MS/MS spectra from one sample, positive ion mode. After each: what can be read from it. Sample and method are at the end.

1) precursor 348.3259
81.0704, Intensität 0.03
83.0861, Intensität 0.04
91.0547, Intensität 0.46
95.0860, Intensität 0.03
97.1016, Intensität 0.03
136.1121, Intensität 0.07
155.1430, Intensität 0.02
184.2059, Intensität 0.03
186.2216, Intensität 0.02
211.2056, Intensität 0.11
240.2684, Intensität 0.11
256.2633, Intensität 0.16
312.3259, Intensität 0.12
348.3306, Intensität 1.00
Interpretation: Tentative formulas, best first: C23H42NO+ (score 0.71, explains 75%). If right, neutral C23H41NO, [M+H]+. Under C23H42NO+: main product ions: 256.2633 C16H34NO+, 240.2684 C16H34N+, 211.2056 C14H27O+, 186.2216 C12H28N+, 184.2059 C12H26N+, 155.1430 C10H19O+, 136.1121 C9H14N+, 97.1016 C7H13+, 95.0860 C7H11+, 91.0547 C7H7+, 83.0861 C6H11+, 81.0704 C6H9+. RT = 9.5 min

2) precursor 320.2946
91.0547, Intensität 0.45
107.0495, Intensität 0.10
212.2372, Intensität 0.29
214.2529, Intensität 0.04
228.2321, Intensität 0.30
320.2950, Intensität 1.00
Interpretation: C21H38NO+; most likely C21H38NO as [M]+. No structure assigned. Likely class: Benzene and substituted derivatives. Confidence 0.89. RT = 9.6 min.
Structure candidates for C21H38NO [M]+, most likely first: 0.30 benzyl-(12-hydroxydodecyl)-dimethylazanium, C[N+](C)(CCCCCCCCCCCCO)Cc1ccccc1 | 0.12 benzyl-(2-hydroxydodecyl)-dimethylazanium, CCCCCCCCCCC(O)C[N+](C)(C)Cc1ccccc1 | 0.10 benzyl-(11-hydroxydodecyl)-dimethylazanium, CC(O)CCCCCCCCCC[N+](C)(C)Cc1ccccc1 | 0.48 other
Assigned peaks: 320.2950 C21H38NO+ (precursor) | 228.2321 C14H30NO+ (C7H8 lost) | 214.2529 C14H32N+ | 212.2372 C14H30N+ | 107.0495 C7H7O+ | 91.0547 C7H7+

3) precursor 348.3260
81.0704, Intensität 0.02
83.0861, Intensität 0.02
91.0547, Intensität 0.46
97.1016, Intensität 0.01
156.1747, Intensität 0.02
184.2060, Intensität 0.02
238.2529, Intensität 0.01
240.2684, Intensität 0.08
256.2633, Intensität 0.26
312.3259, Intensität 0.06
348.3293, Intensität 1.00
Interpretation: Tentative formulas, best first: C23H42NO+ (score 0.92, explains 59%). If right, neutral C23H41NO, [M+H]+. Under C23H42NO+: fragment formulas: 256.2633 C16H34NO+, 240.2684 C16H34N+, 184.2060 C12H26N+, 91.0547 C7H7+, 83.0861 C6H11+. RT = 9.3 min

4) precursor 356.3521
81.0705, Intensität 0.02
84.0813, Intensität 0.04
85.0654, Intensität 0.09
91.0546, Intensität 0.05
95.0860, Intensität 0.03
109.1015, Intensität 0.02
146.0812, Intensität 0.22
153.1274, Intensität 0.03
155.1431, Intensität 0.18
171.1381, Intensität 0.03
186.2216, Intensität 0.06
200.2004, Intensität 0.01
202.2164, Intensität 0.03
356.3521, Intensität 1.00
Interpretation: Best ion formula, uncertain: C22H46NO2+. Confidence 0.87. RT = 9.4 min.
Assigned peaks: 356.3521 C22H46NO2+ (precursor) | 202.2164 C12H28NO+ | 186.2216 C12H28N+ | 171.1381 C10H19O2+ | 155.1431 C10H19O+ | 153.1274 C10H17O+ | 109.1015 C8H13+ | 95.0860 C7H11+ | 91.0546 C7H7+ | 85.0654 C5H9O+ | 84.0813 C5H10N+ | 81.0705 C6H9+

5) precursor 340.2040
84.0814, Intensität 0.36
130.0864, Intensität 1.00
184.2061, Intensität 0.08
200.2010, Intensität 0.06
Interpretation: Best ion formula, uncertain: C19H31ClNO2+. Confidence 0.65. RT = 9.5 min.
Structure candidates for C19H30ClNO2 [M+H]+, most likely first: 0.43 Makalika ester, C=C(CC=CC=CCl)CC(OC(=O)C1CCCN1C)C(C)(C)C | 0.57 other
Assigned peaks: 200.2010 C12H26NO+ | 184.2061 C12H26N+ | 130.0864 C6H12NO2+ | 84.0814 C5H10N+

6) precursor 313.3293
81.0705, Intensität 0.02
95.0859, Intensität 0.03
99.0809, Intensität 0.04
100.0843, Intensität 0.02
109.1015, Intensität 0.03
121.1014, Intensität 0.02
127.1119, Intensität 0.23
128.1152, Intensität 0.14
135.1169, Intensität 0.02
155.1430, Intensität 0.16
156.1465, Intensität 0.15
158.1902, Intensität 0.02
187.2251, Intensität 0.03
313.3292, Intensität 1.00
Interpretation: The ion is C20H42NO+. The selected precursor is its M+1 isotope peak. Confidence 0.94. RT = 9.4 min

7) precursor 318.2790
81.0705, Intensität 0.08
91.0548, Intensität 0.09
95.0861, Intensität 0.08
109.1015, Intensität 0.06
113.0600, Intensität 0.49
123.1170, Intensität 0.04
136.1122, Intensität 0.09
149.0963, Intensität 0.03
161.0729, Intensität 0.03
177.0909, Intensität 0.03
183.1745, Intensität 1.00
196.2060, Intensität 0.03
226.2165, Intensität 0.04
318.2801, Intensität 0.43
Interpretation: Best ion formula, uncertain: C21H36NO+. Confidence 0.85. RT = 9.3 min.
Assigned peaks: 318.2801 C21H36NO+ (precursor) | 183.1745 C12H23O+ | 136.1122 C9H14N+ | 109.1015 C8H13+ | 95.0861 C7H11+ | 91.0548 C7H7+ | 81.0705 C6H9+

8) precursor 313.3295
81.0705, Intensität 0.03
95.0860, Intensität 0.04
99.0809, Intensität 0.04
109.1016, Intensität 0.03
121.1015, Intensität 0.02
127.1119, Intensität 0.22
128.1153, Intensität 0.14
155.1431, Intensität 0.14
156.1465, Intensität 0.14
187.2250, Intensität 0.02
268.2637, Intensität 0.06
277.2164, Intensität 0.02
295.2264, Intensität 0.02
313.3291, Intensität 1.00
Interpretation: The ion is C20H42NO+. The selected precursor is its M+1 isotope peak. Confidence 0.93. RT = 9.5 min

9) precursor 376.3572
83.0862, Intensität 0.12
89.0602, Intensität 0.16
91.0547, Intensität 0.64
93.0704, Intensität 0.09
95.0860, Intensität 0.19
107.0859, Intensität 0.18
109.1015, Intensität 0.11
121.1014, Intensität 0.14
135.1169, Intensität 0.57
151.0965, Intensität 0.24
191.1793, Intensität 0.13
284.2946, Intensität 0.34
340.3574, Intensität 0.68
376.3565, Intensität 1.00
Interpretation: C25H46NO+; most likely C25H46NO as [M]+. No structure assigned. Likely class: Benzene and substituted derivatives. Confidence 0.81. RT = 9.6 min.
Assigned peaks: 376.3565 C25H46NO+ (precursor) | 191.1793 C14H23+ | 135.1169 C10H15+ | 121.1014 C9H13+ | 109.1015 C8H13+ | 107.0859 C8H11+ | 95.0860 C7H11+ | 93.0704 C7H9+ | 91.0547 C7H7+ | 83.0862 C6H11+

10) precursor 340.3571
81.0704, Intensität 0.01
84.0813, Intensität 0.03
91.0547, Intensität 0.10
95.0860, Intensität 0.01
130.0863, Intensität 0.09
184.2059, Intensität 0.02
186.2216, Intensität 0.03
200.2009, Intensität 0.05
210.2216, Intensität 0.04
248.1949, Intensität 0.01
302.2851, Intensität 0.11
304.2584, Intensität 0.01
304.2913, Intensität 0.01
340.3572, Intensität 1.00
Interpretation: C22H46NO+; most likely C22H46NO as [M]+. No structure assigned. RT = 9.8 min

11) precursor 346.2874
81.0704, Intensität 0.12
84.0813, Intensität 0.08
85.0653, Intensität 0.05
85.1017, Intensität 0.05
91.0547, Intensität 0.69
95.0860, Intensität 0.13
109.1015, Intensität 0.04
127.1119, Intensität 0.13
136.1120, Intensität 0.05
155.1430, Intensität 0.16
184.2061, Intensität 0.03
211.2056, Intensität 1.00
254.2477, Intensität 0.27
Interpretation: Small ions: 136.1120 C9H14N+, 127.1119 C8H15O+, 95.0860 C7H11+, 91.0547 C7H7+, 85.1017 C6H13+, 84.0813 C5H10N+, 81.0704 C6H9+. Possible markers: 91.0547 (benzyl or tropylium). RT = 9.7 min

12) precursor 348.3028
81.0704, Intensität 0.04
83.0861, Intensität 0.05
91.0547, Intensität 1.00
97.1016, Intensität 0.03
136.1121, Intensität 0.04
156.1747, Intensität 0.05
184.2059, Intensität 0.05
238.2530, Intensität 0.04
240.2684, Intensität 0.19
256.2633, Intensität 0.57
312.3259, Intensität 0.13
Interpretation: Small ions: 91.0547 C7H7+, 83.0861 C6H11+. Possible markers: 91.0547 (benzyl or tropylium). RT = 9.2 min

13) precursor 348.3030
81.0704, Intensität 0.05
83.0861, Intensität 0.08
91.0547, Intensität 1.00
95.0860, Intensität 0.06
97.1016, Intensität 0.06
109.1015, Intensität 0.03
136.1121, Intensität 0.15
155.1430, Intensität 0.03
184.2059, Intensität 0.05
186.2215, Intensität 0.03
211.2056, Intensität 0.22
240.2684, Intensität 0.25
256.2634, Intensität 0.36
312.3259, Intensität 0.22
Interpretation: Small ions: 136.1121 C9H14N+, 97.1016 C7H13+, 95.0860 C7H11+, 91.0547 C7H7+, 83.0861 C6H11+, 81.0704 C6H9+. Possible markers: 91.0547 (benzyl or tropylium). RT = 9.5 min

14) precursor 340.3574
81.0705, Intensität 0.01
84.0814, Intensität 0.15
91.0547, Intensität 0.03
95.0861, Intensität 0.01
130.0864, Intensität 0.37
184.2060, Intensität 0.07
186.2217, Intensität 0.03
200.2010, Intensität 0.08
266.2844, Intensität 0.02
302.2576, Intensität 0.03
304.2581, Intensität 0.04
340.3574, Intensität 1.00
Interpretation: Best ion formula, uncertain: C22H46NO+. This scan alone may not settle the call. RT = 9.6 min

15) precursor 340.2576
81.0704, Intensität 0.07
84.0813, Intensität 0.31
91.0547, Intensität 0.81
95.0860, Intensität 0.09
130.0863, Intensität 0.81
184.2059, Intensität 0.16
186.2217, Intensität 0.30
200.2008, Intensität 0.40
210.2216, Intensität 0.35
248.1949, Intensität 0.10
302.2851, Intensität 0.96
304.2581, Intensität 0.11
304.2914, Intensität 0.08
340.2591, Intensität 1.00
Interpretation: Best ion formula, uncertain: C21H37ClN+. Likely class: Benzene and substituted derivatives. The selected precursor is its M+2 isotope peak. Confidence 0.88. RT = 9.7 min

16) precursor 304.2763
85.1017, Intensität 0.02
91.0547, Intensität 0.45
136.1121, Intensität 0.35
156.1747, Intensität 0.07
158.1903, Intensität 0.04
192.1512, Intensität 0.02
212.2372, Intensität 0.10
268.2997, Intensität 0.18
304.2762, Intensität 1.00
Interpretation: Best ion formula, uncertain: C18H39ClN+. RT = 9.8 min

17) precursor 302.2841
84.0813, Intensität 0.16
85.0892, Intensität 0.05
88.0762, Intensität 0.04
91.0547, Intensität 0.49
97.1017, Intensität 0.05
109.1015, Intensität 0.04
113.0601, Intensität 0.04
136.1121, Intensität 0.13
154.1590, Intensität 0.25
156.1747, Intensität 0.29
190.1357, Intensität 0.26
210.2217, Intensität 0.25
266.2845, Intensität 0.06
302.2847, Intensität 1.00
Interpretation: C21H36N+; most likely C21H36N as [M]+. No structure assigned. Confidence 0.83. RT = 9.7 min.
Structure candidates for C21H36N [M]+, most likely first: 0.21 CCCCCCCCCC=CC[N+](C)(C)Cc1ccccc1 (in silico) | 0.79 other
Assigned peaks: 302.2847 C21H36N+ (precursor) | 210.2217 C14H28N+ (C7H8 lost) | 156.1747 C10H22N+ | 154.1590 C10H20N+ | 136.1121 C9H14N+ | 109.1015 C8H13+ | 97.1017 C7H13+ | 91.0547 C7H7+ | 84.0813 C5H10N+

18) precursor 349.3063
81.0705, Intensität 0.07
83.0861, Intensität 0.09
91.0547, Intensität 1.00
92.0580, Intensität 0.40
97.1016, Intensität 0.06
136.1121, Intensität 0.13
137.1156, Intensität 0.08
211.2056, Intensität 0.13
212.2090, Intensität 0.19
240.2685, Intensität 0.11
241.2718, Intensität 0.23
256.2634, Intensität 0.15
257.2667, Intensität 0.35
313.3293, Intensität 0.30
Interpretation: Best ion formula, uncertain: C18H41N2O4+. This ion alone may not settle the call. Confidence 0.63. RT = 9.5 min.
Assigned peaks: 256.2634 C16H34NO+ (C2H7NO3 lost) | 240.2685 C16H34N+ | 136.1121 C9H14N+ | 97.1016 C7H13+ | 91.0547 C7H7+ | 83.0861 C6H11+ | 81.0705 C6H9+

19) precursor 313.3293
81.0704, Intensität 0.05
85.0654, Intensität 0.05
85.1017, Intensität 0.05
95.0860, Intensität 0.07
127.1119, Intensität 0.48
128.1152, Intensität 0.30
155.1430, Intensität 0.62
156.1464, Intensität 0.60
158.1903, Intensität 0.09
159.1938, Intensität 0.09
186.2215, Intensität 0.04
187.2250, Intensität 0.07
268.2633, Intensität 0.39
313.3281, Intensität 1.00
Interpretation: The ion is C20H42NO+. The selected precursor is its M+1 isotope peak. Confidence 0.93. RT = 9.6 min

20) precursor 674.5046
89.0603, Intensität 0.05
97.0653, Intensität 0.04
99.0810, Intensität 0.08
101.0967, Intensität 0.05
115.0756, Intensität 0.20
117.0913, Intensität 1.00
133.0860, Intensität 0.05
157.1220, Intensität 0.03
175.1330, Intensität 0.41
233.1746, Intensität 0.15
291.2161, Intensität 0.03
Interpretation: Likely PPG (11), CC(O)COC(C)COC(C)COC(C)COC(C)COC(C)COC(C)COC(C)COC(C)COC(C)COC(C)CO (C33H68O12, [M+NH4]+). Likely class: Organooxygen compounds. Confidence 0.71. RT = 9.4 min.
Structure candidates for C33H68O12 [M+NH4]+, most likely first: 0.71 PPG (11), CC(O)COC(C)COC(C)COC(C)COC(C)COC(C)COC(C)COC(C)COC(C)COC(C)COC(C)CO | 0.29 other
Assigned peaks: 233.1746 C12H25O4+ | 175.1330 C9H19O3+ | 133.0860 C6H13O3+ | 117.0913 C6H13O2+ | 115.0756 C6H11O2+ | 101.0967 C6H13O+ | 99.0810 C6H11O+ | 97.0653 C6H9O+ | 89.0603 C4H9O2+

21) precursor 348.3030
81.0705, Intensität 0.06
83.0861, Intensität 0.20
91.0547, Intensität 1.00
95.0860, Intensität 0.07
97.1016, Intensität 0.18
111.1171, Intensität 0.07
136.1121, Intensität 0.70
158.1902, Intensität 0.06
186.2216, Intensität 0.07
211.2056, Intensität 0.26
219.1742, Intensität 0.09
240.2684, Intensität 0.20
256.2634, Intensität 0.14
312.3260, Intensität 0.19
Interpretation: Small ions: 158.1902 C10H24N+, 136.1121 C9H14N+, 111.1171 C8H15+, 97.1016 C7H13+, 95.0860 C7H11+, 91.0547 C7H7+, 83.0861 C6H11+, 81.0705 C6H9+. Possible markers: 91.0547 (benzyl or tropylium). RT = 9.7 min

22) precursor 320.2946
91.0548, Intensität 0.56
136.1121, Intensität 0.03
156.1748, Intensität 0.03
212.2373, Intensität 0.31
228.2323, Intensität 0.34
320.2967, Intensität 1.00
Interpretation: C21H38NO+; most likely C21H38NO as [M]+. No structure assigned. Likely class: Benzene and substituted derivatives. Confidence 0.90. RT = 9.5 min.
Structure candidates for C21H38NO [M]+, most likely first: 0.30 benzyl-(12-hydroxydodecyl)-dimethylazanium, C[N+](C)(CCCCCCCCCCCCO)Cc1ccccc1 | 0.12 benzyl-(2-hydroxydodecyl)-dimethylazanium, CCCCCCCCCCC(O)C[N+](C)(C)Cc1ccccc1 | 0.10 benzyl-(11-hydroxydodecyl)-dimethylazanium, CC(O)CCCCCCCCCC[N+](C)(C)Cc1ccccc1 | 0.48 other
Assigned peaks: 320.2967 C21H38NO+ (precursor) | 228.2323 C14H30NO+ (C7H8 lost) | 212.2373 C14H30N+ | 156.1748 C10H22N+ | 136.1121 C9H14N+ | 91.0548 C7H7+

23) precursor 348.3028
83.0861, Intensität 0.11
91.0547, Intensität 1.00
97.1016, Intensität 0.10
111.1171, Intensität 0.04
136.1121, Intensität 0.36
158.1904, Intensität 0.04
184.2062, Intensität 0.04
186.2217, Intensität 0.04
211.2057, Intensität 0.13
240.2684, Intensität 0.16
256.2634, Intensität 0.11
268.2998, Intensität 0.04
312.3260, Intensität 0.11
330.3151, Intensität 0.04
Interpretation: Neutral losses: HCl to 312.3260. Small ions: 136.1121 C9H14N+, 97.1016 C7H13+, 91.0547 C7H7+, 83.0861 C6H11+. Possible markers: 91.0547 (benzyl or tropylium). RT = 9.8 min

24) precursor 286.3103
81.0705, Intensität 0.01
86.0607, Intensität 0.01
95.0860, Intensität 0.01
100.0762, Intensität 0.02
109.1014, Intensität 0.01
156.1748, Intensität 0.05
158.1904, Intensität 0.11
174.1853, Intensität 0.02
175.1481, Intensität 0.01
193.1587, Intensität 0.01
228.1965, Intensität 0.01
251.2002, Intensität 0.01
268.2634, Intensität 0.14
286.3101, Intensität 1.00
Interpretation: The ion is C18H40NO+. Confidence 0.99. RT = 9.3 min.
Assigned peaks: 286.3101 C18H40NO+ (precursor) | 174.1853 C10H24NO+ | 158.1904 C10H24N+ | 156.1748 C10H22N+ | 109.1014 C8H13+ | 95.0860 C7H11+ | 81.0705 C6H9+

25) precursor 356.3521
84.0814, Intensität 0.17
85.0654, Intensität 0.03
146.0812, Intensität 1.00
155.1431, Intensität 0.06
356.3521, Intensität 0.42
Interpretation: Best ion formula, uncertain: C22H46NO2+. This scan alone may not settle the call. Some main peaks are unassigned, so the spectrum may be mixed. RT = 9.3 min

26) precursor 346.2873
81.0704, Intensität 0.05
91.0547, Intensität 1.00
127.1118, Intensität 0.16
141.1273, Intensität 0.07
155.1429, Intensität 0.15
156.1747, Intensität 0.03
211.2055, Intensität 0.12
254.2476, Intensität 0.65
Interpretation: Small ions: 127.1118 C8H15O+, 91.0547 C7H7+, 81.0704 C6H9+. Possible markers: 91.0547 (benzyl or tropylium). RT = 9.6 min

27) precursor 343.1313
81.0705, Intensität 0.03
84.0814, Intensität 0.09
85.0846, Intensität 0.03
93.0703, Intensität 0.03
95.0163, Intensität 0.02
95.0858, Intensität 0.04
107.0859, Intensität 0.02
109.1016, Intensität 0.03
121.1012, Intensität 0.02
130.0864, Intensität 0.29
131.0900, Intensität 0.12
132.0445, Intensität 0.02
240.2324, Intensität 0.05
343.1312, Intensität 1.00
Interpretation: Small ions: 130.0864 C6H12NO2+, 121.1012 C9H13+, 109.1016 C8H13+, 107.0859 C8H11+, 95.0858 C7H11+, 93.0703 C7H9+, 84.0814 C5H10N+, 81.0705 C6H9+. Possible markers: 84.0814 (lysine or pipecolate immonium). RT = 9.3 min

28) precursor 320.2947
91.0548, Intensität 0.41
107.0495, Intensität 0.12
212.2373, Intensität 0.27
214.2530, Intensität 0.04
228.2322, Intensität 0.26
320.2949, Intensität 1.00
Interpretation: C21H38NO+; most likely C21H38NO as [M]+. No structure assigned. Likely class: Benzene and substituted derivatives. Confidence 0.88. RT = 9.7 min.
Structure candidates for C21H38NO [M]+, most likely first: 0.30 benzyl-(12-hydroxydodecyl)-dimethylazanium, C[N+](C)(CCCCCCCCCCCCO)Cc1ccccc1 | 0.12 benzyl-(2-hydroxydodecyl)-dimethylazanium, CCCCCCCCCCC(O)C[N+](C)(C)Cc1ccccc1 | 0.10 benzyl-(11-hydroxydodecyl)-dimethylazanium, CC(O)CCCCCCCCCC[N+](C)(C)Cc1ccccc1 | 0.48 other
Assigned peaks: 320.2949 C21H38NO+ (precursor) | 228.2322 C14H30NO+ (C7H8 lost) | 214.2530 C14H32N+ | 212.2373 C14H30N+ | 107.0495 C7H7O+ | 91.0548 C7H7+

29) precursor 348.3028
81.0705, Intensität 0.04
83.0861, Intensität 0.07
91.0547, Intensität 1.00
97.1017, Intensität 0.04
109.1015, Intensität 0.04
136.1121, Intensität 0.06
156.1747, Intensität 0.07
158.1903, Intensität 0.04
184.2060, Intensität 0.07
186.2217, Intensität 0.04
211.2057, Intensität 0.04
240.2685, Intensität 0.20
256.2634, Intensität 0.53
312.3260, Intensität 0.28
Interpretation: Neutral losses: HCl to 312.3260. Small ions: 156.1747 C10H22N+, 136.1121 C9H14N+, 91.0547 C7H7+, 83.0861 C6H11+. Possible markers: 91.0547 (benzyl or tropylium). RT = 9.4 min

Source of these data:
Source given for the study: environmental samples
Acquired on: Q Exactive
Preparation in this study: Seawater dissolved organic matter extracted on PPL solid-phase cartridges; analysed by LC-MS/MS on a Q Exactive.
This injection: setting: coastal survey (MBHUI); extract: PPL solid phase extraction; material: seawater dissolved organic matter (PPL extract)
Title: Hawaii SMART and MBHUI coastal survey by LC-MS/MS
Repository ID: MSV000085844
